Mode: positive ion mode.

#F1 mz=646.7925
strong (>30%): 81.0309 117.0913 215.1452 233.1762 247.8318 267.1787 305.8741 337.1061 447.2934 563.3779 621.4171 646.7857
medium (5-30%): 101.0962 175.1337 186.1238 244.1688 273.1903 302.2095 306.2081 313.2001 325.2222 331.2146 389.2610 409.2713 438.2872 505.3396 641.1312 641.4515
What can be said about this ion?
Small ions: 117.0913 C6H13O2+, 101.0962 C6H13O+. No confident formula. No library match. Elutes at 9.8 min.

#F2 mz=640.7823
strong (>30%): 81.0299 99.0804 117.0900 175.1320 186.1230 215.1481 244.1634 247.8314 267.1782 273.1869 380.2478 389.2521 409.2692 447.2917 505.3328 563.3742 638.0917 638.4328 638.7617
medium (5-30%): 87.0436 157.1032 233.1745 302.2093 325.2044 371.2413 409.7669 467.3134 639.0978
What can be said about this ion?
Small ions: 99.0804 C6H11O+, 87.0436 C4H7O2+. No confident formula. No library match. Elutes at 9.8 min.

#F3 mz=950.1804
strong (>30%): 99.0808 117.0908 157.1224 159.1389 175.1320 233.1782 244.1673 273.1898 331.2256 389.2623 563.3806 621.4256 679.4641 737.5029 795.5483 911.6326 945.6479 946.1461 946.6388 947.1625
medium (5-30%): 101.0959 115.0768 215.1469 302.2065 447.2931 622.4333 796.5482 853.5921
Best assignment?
Small ions: 157.1224 C9H17O2+, 99.0808 C6H11O+. No confident formula. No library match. Elutes at 9.8 min.

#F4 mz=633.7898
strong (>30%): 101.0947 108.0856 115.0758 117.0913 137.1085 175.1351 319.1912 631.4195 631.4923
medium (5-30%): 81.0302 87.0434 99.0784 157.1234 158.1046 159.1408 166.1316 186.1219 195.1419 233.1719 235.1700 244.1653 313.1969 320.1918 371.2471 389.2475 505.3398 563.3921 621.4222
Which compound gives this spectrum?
Small ions: 117.0913 C6H13O2+, 115.0758 C6H11O2+, 87.0434 C4H7O2+. No confident formula. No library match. Elutes at 9.8 min.

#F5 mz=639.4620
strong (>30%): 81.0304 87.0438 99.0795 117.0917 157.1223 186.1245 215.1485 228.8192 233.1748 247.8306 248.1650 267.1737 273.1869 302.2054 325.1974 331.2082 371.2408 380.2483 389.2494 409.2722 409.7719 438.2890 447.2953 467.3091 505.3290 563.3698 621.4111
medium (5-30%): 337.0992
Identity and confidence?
Small ions: 157.1223 C9H17O2+, 117.0917 C6H13O2+, 87.0438 C4H7O2+. No confident formula. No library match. Elutes at 9.8 min.

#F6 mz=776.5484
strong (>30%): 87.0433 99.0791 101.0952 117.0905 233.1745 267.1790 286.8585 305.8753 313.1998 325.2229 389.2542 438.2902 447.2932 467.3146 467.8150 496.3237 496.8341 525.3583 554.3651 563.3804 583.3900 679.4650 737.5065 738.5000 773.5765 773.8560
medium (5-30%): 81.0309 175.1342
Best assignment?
Small ions: 87.0433 C4H7O2+. No confident formula. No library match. Elutes at 9.8 min.

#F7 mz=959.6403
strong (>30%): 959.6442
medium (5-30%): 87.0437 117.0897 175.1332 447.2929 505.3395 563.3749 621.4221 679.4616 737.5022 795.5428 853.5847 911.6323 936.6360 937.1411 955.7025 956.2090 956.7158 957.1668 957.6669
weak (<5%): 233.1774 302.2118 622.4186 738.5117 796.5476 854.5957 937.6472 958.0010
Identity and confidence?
Mass differences fit CH4S to 911.6323. Small ions: 87.0437 C4H7O2+. No confident formula. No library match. Elutes at 9.9 min.

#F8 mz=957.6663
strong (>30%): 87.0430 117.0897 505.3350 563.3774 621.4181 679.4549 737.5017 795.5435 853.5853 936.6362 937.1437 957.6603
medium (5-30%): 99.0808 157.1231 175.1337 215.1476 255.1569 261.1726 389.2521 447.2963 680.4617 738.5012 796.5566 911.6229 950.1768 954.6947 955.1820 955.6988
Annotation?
Mass differences fit C2H6O to 911.6229. Small ions: 99.0808 C6H11O+, 87.0430 C4H7O2+. No confident formula. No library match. Elutes at 9.9 min.

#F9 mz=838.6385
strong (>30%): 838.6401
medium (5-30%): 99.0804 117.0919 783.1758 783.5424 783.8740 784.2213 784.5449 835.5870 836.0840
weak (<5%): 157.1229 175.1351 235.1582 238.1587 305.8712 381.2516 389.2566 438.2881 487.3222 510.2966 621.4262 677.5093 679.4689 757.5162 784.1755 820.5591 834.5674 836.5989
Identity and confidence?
Tentative composition C46H89NNaO10+. This ion alone may not settle the call. Elutes at 9.9 min.

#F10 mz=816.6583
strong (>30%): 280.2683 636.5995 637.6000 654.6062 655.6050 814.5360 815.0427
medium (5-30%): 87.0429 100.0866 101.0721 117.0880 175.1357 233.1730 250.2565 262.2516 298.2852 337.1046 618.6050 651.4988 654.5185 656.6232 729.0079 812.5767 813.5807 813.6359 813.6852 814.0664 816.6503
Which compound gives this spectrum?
Tentative composition C46H90NO10+. A better scan would help confirm this. Elutes at 9.9 min.

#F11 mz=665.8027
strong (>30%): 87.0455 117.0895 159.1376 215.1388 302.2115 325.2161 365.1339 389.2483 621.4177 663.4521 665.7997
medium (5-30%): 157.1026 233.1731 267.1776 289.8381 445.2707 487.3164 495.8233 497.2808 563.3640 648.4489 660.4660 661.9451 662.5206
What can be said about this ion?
Likely inorganic or metal-containing ion. A better scan would help confirm this. Estimated probability 0.77. Elutes at 9.9 min.

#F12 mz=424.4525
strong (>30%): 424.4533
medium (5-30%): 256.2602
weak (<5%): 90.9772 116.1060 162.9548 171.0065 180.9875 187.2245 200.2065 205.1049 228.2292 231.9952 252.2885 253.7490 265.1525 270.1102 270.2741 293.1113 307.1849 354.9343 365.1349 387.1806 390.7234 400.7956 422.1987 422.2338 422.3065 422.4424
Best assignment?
Tentative composition C28H58NO+. A better scan would help confirm this. Elutes at 9.9 min.

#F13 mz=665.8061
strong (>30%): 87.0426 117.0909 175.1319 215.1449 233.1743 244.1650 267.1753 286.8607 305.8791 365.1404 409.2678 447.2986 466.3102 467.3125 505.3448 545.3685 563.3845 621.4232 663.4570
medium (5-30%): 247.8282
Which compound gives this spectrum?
Likely inorganic or metal-containing ion. A better scan would help confirm this. Estimated probability 0.77. Elutes at 9.9 min.

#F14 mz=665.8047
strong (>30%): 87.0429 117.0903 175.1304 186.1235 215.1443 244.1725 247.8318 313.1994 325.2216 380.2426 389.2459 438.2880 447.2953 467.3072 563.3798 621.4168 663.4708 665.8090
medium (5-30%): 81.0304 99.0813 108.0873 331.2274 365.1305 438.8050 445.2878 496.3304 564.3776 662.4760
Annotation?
Likely inorganic or metal-containing ion. A better scan would help confirm this. Estimated probability 0.67. Elutes at 9.9 min.

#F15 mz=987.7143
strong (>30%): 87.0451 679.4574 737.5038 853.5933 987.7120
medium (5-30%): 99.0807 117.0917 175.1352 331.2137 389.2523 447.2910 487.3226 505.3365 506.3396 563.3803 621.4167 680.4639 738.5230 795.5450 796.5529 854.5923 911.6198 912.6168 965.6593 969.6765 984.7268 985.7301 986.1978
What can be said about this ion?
Small ions: 117.0917 C6H13O2+, 99.0807 C6H11O+. No confident formula. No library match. Elutes at 10.0 min.

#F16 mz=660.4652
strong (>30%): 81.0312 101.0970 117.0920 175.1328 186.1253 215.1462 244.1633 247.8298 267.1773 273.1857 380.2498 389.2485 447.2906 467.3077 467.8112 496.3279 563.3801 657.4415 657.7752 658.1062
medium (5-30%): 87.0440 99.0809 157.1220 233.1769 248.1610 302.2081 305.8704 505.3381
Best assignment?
Small ions: 99.0809 C6H11O+, 87.0440 C4H7O2+. No confident formula. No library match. Elutes at 10.0 min.

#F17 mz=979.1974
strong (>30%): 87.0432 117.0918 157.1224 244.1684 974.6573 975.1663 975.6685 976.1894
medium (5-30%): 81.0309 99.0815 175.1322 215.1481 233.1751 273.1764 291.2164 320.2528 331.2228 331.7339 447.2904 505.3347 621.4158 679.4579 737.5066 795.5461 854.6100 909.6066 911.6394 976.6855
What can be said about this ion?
Small ions: 157.1224 C9H17O2+, 87.0432 C4H7O2+. No confident formula. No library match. Elutes at 10.0 min.

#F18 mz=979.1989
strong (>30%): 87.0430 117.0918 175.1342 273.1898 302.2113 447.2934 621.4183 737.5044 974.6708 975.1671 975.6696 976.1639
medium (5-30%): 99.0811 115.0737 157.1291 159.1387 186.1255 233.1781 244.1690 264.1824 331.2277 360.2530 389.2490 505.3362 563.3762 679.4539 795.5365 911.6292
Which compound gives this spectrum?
Small ions: 159.1387 C9H19O2+, 117.0918 C6H13O2+, 99.0811 C6H11O+, 87.0430 C4H7O2+. No confident formula. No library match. Elutes at 10.0 min.

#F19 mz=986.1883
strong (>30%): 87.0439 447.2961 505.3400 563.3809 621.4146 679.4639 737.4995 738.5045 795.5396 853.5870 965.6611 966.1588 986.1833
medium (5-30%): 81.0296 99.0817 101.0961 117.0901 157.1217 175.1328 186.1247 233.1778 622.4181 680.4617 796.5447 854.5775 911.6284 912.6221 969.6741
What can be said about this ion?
Small ions: 101.0961 C6H13O+, 87.0439 C4H7O2+. No confident formula. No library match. Elutes at 10.0 min.

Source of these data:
Species: Homo sapiens
Instrument: maXis
Material: feces
Dataset: Danone fermentation study
